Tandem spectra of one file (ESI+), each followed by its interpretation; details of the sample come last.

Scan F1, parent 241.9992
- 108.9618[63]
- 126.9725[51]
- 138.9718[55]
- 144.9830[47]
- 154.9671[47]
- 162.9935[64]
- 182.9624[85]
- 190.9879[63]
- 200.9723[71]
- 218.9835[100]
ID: Likely inorganic or metal-containing ion. Confidence 0.80. Elutes at 0.2 min.

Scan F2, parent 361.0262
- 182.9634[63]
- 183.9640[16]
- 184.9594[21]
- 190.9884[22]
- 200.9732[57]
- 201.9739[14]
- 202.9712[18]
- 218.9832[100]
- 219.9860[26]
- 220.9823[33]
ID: Likely inorganic or metal-containing ion. Confidence 0.80. Elutes at 0.2 min.

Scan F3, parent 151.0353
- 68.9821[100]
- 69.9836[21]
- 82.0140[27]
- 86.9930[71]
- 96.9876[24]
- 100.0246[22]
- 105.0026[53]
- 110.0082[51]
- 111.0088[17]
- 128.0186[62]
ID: Reads as magnesium adduct ion (MgC5H7N2O2+). Confidence 0.53. Elutes at 0.2 min.

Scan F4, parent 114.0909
- 69.0693[5] C5H9+ (CH3NO lost)
- 72.0761[4]
- 77.0407[10]
- 79.0538[17] C6H7+ (H2O + NH3 lost)
- 81.0592[8]
- 96.0810[21] C6H10N+ (H2O lost)
- 97.0642[6] C6H9O+ (NH3 lost)
- 97.0856[6]
- 105.0440[6]
- 114.0914[100] C6H12NO+ (precursor)
ID: C6H12NO+; most likely C6H11NO as [M+H]+. No structure assigned. A better scan would help confirm this. Confidence 0.82. Elutes at 1.3 min.
Possible structures for C6H11NO [M+H]+ (probability): Caprolactam, OC1=NCCCCC1 (0.17); Cyclohexanone oxime, ON=C1CCCCC1 (0.06); 6-aminobicyclo[3.1.0]hexan-2-ol, NC1C2CCC(O)C12 (0.03); not listed (0.74)

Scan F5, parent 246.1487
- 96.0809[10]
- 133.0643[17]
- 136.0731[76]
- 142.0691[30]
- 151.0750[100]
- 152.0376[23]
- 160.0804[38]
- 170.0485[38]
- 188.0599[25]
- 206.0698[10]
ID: Formula: undetermined. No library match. Elutes at 1.3 min.

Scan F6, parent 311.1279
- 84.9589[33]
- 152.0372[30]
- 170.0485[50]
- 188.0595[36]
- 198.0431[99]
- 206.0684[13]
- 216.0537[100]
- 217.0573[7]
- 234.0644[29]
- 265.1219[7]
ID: Reads as calcium adduct ion (CaC13H23N2O4+). Confidence 0.59. Elutes at 1.3 min.

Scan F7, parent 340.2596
- 96.0799[5] C6H10N+
- 113.1071[2]
- 114.0909[10] C6H12NO+
- 209.1644[19] C12H21N2O+ (C6H13NO2 lost)
- 227.1752[100] C12H23N2O2+ (C6H11NO lost)
- 228.1780[11]
ID: Best ion formula, uncertain: C18H34N3O3+. Confidence 0.66. Elutes at 1.4 min.
Possible structures for C18H33N3O3 [M+H]+ (probability): O=C1CCCCCNC(=O)CCCCCNC(=O)CCCCCN1 (0.45); not listed (0.55)

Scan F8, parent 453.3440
- 96.0800[2]
- 114.0910[6] C6H12NO+
- 209.1647[16] C12H21N2O+
- 227.1747[100] C12H23N2O2+
- 228.1777[15]
ID: Best ion formula, uncertain: C24H45N4O4+. Confidence 0.74. Elutes at 1.4 min.

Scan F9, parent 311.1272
- 181.0637[10] C13H9O+ (C6H10O3 lost)
- 247.1099[16]
- 249.1533[18]
- 265.1221[100] C18H17O2+ (CH2O2 lost)
- 266.1255[26]
- 283.1325[96] C18H19O3+ (CO lost)
- 284.1363[16]
- 301.1436[67]
- 302.1461[10]
- 311.1310[14] C19H19O4+ (precursor)
ID: Best ion formula, uncertain: C19H19O4+. Confidence 0.88. Elutes at 2.0 min.

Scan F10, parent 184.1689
- 79.0527[6]
- 96.0817[7]
- 110.0952[19]
- 124.1110[37] C8H14N+ (C3H8O lost)
- 125.1200[20]
- 138.1279[100] C9H16N+ (C2H6O lost)
- 152.1424[33] C10H18N+ (CH4O lost)
- 166.1583[19] C11H20N+ (H2O lost)
- 167.1658[48]
- 184.1695[32] C11H22NO+ (precursor)
ID: C11H22NO+; most likely C11H21NO as [M+H]+. No structure assigned. Confidence 0.86. Elutes at 2.7 min.

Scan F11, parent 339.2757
- 89.0598[3]
- 96.0811[7] C6H10N+
- 103.0368[3]
- 113.1071[4] C6H13N2+
- 114.0910[48] C6H12NO+
- 131.1189[8]
- 209.1626[5]
- 226.1914[4] C12H24N3O+ (C6H11NO lost)
- 227.1725[7]
- 339.2755[100] C18H35N4O2+ (precursor)
ID: Best ion formula, uncertain: C18H35N4O2+. Confidence 0.89. Elutes at 2.9 min.

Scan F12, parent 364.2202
- 346.2091[86] C17H29N3NaO3+ (H2O lost)
- 347.2120[14]
- 362.2433[7]
- 364.2194[100] C17H31N3NaO4+ (precursor)
ID: Best ion formula, uncertain: C17H31N3NaO4+. Confidence 0.62. Elutes at 2.9 min.

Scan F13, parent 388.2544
- 87.0433[5] C4H7O2+
- 89.0593[100] C4H9O2+ from *CCOCCO
- 90.0623[3]
- 133.0854[100] C6H13O3+ from *CCOCCOCCO
- 134.0883[6]
- 177.1115[33] C8H17O4+ from *CCOCCOCCOCCO
- 178.1160[3]
- 205.0901[8]
- 327.2010[4] C14H31O8+ from *OCCOCCOCCOCCOCCOCCOCCO
- 371.2262[11] C16H35O9+ (NH3 lost)
ID: Likely Octaethylene glycol, OCCOCCOCCOCCOCCOCCOCCOCCO (C16H34O9, [M+NH4]+). Class: Organooxygen compounds. Confidence 0.89. Elutes at 3.0 min.
Possible structures for C16H34O9 [M+NH4]+ (probability): Octaethylene glycol, OCCOCCOCCOCCOCCOCCOCCOCCO (0.89); not listed (0.11)

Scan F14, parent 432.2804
- 87.0439[4] C4H7O2+
- 89.0594[86] C4H9O2+ from *CCOCCO
- 90.0628[5]
- 133.0853[100] C6H13O3+ from *CCOCCOCCO
- 134.0887[7]
- 177.1116[33] C8H17O4+ from *CCOCCOCCOCCO
- 178.1153[3]
- 221.1379[6] C10H21O5+ from *CCOCCOCCOCCOCCO
- 227.1044[6]
- 415.2532[10] C18H39O10+ (NH3 lost)
ID: Likely Nonaethylene glycol, OCCOCCOCCOCCOCCOCCOCCOCCOCCO (C18H38O10, [M+NH4]+). Confidence 0.87. Elutes at 3.1 min.
Possible structures for C18H38O10 [M+NH4]+ (probability): Nonaethylene glycol, OCCOCCOCCOCCOCCOCCOCCOCCOCCO (0.87); not listed (0.13)

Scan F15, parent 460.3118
- 89.0586[71] C4H9O2+
- 133.0855[100] C6H13O3+
- 177.1108[52]
- 193.0616[9]
- 221.1388[7] C10H21O5+
- 254.1488[6]
- 327.2007[10] C14H31O8+ (C6H15NO2 lost)
- 415.2528[24] C18H39O10+ (C2H7N lost)
- 416.2576[13]
- 460.3090[11] C20H46NO10+ (precursor)
ID: Tentatively PEG-10EO, CCOCCOCCOCCOCCOCCOCCOCCOCCOCCO (C20H42O10, [M+NH4]+). Confidence 0.54. Elutes at 3.1 min.
Possible structures for C20H42O10 [M+NH4]+ (probability): PEG-10EO, CCOCCOCCOCCOCCOCCOCCOCCOCCOCCO (0.54); not listed (0.46)

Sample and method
Source given for the study: Marine Sediment
Mass spectrometer: impact
This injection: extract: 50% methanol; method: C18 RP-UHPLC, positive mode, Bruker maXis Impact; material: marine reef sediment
Study: SEED Sediment Samples Dec 2018
